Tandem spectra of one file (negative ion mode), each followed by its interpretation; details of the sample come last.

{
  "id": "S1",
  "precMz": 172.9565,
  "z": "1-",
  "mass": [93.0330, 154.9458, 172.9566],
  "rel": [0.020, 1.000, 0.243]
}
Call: Reads as inorganic or metal-containing ion. This scan alone may not settle the call. Elutes at 7.7 min. Collision energy 30.

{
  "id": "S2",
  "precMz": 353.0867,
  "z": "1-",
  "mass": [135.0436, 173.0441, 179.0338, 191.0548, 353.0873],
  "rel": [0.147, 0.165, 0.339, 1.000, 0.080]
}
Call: Likely Chlorogenic Acid, O=C(C=Cc1ccc(O)c(O)c1)OC1CC(O)(C(=O)O)CC(O)C1O (C16H18O9, [M-H]-). Class: Cinnamic acids and derivatives. Elutes at 7.7 min. Collision energy 30.
Annotated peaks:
353.0873: C16H17O9- (precursor)
191.0548: C7H11O6- quinate
179.0338: C9H7O4- caffeate
173.0441: C7H9O5-
135.0436: C8H7O2-
Possible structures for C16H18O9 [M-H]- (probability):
Chlorogenic Acid, O=C(C=Cc1ccc(O)c(O)c1)OC1CC(O)(C(=O)O)CC(O)C1O, p=0.84
Cryptochlorogenic acid, O=C(C=Cc1ccc(O)c(O)c1)OC1C(O)CC(O)(C(=O)O)CC1O, p=0.04
not listed, p=0.12

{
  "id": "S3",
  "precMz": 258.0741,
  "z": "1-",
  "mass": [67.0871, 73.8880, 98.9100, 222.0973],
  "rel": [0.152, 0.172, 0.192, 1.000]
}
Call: Composition C8H17ClNO6-; not identified further. This ion alone may not settle the call. Elutes at 7.7 min. Collision energy 30.

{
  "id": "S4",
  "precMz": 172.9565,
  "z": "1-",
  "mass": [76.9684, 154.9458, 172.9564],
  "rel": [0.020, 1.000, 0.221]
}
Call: Reads as inorganic or metal-containing ion. This scan alone may not settle the call. Elutes at 7.7 min. Collision energy 30.

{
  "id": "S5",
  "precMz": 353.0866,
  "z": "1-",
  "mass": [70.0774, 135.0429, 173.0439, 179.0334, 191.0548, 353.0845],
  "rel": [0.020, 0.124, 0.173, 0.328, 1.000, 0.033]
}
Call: Likely Chlorogenic Acid, O=C(C=Cc1ccc(O)c(O)c1)OC1CC(O)(C(=O)O)CC(O)C1O (C16H18O9, [M-H]-). Class: Organooxygen compounds. Elutes at 7.7 min. Collision energy 30.
Annotated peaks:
353.0845: C16H17O9- (precursor)
191.0548: C7H11O6- quinate
179.0334: C9H7O4- caffeate
173.0439: C7H9O5-
135.0429: C8H7O2-
Possible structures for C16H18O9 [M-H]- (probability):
Chlorogenic Acid, O=C(C=Cc1ccc(O)c(O)c1)OC1CC(O)(C(=O)O)CC(O)C1O, p=0.86
not listed, p=0.14

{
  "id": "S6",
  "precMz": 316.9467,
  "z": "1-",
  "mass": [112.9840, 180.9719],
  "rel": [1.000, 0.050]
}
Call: Reads as salt cluster ion (C5HO6F6Na2-). Elutes at 7.8 min. Collision energy 30.

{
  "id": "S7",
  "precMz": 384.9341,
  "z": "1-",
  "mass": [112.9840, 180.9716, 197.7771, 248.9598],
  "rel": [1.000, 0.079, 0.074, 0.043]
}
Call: Reads as salt cluster ion (C6O6F9Na2-). Elutes at 7.8 min. Collision energy 30.

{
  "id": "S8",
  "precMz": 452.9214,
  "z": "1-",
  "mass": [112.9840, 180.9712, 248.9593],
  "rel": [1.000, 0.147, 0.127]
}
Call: Reads as inorganic or metal-containing ion. Elutes at 7.8 min. Collision energy 30.

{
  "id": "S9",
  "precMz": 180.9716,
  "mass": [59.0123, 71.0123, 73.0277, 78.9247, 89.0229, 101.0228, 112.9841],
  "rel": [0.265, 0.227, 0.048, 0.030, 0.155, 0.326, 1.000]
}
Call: Not annotated. Elutes at 7.8 min. Collision energy 30.

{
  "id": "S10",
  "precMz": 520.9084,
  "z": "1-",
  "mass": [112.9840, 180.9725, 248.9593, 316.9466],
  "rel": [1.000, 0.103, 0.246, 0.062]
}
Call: Reads as inorganic or metal-containing ion. Elutes at 7.8 min. Collision energy 30.

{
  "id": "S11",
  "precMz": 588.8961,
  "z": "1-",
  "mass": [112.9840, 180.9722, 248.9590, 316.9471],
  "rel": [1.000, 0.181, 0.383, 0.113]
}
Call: Reads as inorganic or metal-containing ion. Elutes at 7.8 min. Collision energy 30.

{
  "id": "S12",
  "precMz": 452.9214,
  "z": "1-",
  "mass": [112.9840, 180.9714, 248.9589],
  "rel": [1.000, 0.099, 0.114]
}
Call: Reads as inorganic or metal-containing ion. Elutes at 7.8 min. Collision energy 30.

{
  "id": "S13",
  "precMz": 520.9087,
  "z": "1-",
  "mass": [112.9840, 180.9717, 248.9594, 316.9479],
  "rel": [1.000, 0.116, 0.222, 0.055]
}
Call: Reads as inorganic or metal-containing ion. Elutes at 7.8 min. Collision energy 30.

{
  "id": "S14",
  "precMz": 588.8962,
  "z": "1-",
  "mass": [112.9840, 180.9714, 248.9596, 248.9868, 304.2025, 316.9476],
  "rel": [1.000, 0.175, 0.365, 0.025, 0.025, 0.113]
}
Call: Reads as inorganic or metal-containing ion. Elutes at 7.9 min. Collision energy 30.

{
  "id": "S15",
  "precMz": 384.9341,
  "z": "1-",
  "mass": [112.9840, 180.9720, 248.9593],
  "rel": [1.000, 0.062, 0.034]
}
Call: Reads as salt cluster ion (C6O6F9Na2-). Elutes at 7.9 min. Collision energy 30.

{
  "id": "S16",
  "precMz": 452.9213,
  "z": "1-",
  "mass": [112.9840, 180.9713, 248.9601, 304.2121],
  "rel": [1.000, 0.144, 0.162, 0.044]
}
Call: Reads as inorganic or metal-containing ion. Elutes at 7.9 min. Collision energy 30.

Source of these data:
Organism or sample type: Homo sapiens
Instrument: Thermo Q Exactive Plus Orbitrap
Time: time point 12
Method: HILIC, negative mode
Material: jejunum lumen supernatant
This injection: factor: Time point 12
Project: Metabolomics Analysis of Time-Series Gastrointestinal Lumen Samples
